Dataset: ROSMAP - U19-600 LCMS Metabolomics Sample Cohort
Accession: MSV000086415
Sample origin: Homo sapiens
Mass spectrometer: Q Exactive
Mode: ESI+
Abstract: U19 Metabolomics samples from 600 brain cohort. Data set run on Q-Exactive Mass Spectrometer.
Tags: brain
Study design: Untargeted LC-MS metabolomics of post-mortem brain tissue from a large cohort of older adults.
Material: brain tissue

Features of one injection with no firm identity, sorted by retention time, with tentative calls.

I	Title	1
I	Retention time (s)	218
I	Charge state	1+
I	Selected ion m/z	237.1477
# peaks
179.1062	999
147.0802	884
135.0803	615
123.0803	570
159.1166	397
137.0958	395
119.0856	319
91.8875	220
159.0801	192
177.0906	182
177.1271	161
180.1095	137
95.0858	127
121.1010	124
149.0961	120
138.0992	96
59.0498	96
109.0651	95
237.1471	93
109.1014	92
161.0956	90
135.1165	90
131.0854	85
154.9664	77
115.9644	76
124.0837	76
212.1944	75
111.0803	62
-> Ion formula probably C14H21O3+. (p = 0.85).
Peak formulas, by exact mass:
237.1471 C14H21O3+ precursor
179.1062 C11H15O2+
177.1271 C12H17O+
177.0906 C11H13O2+
161.0956 C11H13O+
159.1166 C12H15+
159.0801 C11H11O+
149.0961 C10H13O+
147.0802 C10H11O+
137.0958 C9H13O+
135.1165 C10H15+
135.0803 C9H11O+
131.0854 C10H11+
123.0803 C8H11O+
121.1010 C9H13+
119.0856 C9H11+
111.0803 C7H11O+
109.1014 C8H13+
109.0651 C7H9O+
95.0858 C7H11+
59.0498 C3H7O+

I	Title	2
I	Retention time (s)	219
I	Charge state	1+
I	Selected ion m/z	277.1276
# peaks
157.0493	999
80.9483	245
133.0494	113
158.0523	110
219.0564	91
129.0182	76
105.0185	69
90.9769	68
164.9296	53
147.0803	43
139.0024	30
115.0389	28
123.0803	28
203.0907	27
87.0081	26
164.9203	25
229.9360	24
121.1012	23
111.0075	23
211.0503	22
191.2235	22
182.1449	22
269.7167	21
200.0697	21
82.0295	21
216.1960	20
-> [M+H]+ of C12H20O7, probably Triethyl citrate, CCOC(=O)CC(O)(CC(=O)OCC)C(=O)OCC. Likely class: Carboxylic acids and derivatives. (p = 0.82).
Structure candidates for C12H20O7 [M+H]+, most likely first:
0.82 Triethyl citrate, CCOC(=O)CC(O)(CC(=O)OCC)C(=O)OCC
0.18 none of these
Peak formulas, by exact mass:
157.0493 C7H9O4+
147.0803 C10H11O+
133.0494 C5H9O4+
129.0182 C5H5O4+
105.0185 C3H5O4+

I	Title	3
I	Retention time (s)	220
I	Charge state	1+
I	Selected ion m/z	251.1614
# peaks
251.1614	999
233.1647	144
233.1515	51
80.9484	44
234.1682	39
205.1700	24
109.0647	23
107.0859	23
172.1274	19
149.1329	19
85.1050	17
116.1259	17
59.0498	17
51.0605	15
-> Ion formula probably C13H24NaO3+. A better scan would help confirm this.

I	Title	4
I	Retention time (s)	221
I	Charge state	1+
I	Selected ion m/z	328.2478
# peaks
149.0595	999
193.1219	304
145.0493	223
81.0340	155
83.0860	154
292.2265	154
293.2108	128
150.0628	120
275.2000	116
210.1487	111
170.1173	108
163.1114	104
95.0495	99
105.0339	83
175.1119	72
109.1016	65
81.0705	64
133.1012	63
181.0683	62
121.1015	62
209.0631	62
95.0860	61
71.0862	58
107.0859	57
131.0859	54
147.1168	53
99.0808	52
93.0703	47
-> Ion formula probably C18H34NO4+. (p = 0.78).
Peak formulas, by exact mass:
293.2108 C18H29O3+
275.2000 C18H27O2+
210.1487 C12H20NO2+
175.1119 C12H15O+
170.1173 C9H16NO2+
163.1114 C11H15O+
149.0595 C9H9O2+
147.1168 C11H15+
145.0493 C6H9O4+
133.1012 C10H13+
131.0859 C10H11+
121.1015 C9H13+
109.1016 C8H13+
107.0859 C8H11+
105.0339 C7H5O+
99.0808 C6H11O+
95.0860 C7H11+
95.0495 C6H7O+
93.0703 C7H9+
83.0860 C6H11+
81.0705 C6H9+
81.0340 C5H5O+
71.0862 C5H11+

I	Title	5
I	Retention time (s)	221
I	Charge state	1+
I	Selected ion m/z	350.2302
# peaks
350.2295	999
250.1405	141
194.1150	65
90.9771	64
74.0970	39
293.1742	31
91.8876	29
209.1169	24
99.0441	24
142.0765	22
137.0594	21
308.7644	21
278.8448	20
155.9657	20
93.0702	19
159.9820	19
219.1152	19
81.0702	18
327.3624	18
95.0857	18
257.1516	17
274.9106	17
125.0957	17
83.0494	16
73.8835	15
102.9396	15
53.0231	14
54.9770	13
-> Ion formula probably C18H33NNaO4+. A better scan would help confirm this.

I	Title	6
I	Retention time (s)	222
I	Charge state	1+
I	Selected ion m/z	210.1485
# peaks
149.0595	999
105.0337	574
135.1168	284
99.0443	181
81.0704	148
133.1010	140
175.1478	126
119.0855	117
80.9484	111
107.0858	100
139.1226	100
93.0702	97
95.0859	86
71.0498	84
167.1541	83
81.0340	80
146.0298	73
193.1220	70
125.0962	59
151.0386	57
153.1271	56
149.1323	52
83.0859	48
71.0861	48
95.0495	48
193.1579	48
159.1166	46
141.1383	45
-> Ion formula C12H20NO2+; adduct and structure open. (p = 0.91).
Peak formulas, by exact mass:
193.1220 C12H17O2+
153.1271 C10H17O+
149.1323 C11H17+
135.1168 C10H15+
133.1010 C10H13+
125.0962 C8H13O+
119.0855 C9H11+
107.0858 C8H11+
105.0337 C7H5O+
99.0443 C5H7O2+
95.0859 C7H11+
95.0495 C6H7O+
93.0702 C7H9+
83.0859 C6H11+
81.0704 C6H9+
81.0340 C5H5O+
71.0861 C5H11+
71.0498 C4H7O+

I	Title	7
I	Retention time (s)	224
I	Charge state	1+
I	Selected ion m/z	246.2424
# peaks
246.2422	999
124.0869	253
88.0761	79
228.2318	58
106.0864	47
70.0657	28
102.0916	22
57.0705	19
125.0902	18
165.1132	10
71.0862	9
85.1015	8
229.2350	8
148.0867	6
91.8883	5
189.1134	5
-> Ion formula C14H32NO2+; adduct and structure open.

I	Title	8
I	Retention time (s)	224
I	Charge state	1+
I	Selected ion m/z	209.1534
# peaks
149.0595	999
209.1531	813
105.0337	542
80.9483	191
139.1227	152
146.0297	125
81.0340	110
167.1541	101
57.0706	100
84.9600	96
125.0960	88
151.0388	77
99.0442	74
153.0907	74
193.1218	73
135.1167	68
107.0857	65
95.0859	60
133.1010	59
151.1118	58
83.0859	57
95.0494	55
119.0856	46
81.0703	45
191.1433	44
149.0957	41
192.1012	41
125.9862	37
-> Ion formula probably C13H21O2+. Some main peaks are unassigned, so the spectrum may be mixed.
